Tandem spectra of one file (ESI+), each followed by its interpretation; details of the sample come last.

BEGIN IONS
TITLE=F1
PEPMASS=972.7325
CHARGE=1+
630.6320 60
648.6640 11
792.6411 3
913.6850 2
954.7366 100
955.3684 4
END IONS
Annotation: Ion formula probably C54H102NO13+. A better scan would help confirm this. Much of the strong signal is not assigned to this ion. Retention 23.0 min.

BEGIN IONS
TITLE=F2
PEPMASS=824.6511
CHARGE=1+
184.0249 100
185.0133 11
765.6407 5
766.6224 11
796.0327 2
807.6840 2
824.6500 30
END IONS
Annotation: Ion formula probably C48H91NO7P+. A better scan would help confirm this. Retention 23.1 min.

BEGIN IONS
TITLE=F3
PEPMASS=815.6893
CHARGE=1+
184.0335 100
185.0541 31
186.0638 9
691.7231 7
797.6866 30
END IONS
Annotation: Ion formula probably C47H94N2O6P+. What was isolated is the M+2 isotope of that ion. Retention 23.1 min.

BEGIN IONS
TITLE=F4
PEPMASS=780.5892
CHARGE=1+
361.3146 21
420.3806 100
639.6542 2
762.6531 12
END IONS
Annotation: Ion formula probably C45H83NO7P+. A better scan would help confirm this. Retention 23.1 min.

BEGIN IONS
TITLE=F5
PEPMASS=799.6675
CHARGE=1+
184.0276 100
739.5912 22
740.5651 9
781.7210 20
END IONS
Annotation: Ion C46H92N2O6P+, likely [M+H]+ of C46H91N2O6P; structure open. A better scan would help confirm this. Retention 23.2 min.

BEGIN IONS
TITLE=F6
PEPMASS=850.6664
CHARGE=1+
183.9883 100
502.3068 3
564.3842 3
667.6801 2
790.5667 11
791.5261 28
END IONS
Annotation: Ion formula probably C50H93NO7P+. A better scan would help confirm this. Retention 23.2 min.

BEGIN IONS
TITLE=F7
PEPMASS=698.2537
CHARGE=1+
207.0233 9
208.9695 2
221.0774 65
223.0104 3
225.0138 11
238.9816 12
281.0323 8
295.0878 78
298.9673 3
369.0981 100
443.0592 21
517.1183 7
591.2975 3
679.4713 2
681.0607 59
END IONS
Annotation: Likely siloxane background ion. A better scan would help confirm this. Retention 23.2 min.

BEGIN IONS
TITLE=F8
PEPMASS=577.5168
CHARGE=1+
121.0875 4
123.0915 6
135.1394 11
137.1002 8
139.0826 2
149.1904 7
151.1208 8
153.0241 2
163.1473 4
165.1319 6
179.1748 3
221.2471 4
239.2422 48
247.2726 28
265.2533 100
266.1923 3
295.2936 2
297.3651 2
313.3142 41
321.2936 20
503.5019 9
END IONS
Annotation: Ion formula probably C37H69O4+. Retention 23.3 min.

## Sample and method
Sample origin: Homo sapiens
Instrument: LTQ Velos ETD
Method: LC-MS/MS lipidomics positive mode
Clinical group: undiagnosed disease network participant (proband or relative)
Material: blood plasma
Title: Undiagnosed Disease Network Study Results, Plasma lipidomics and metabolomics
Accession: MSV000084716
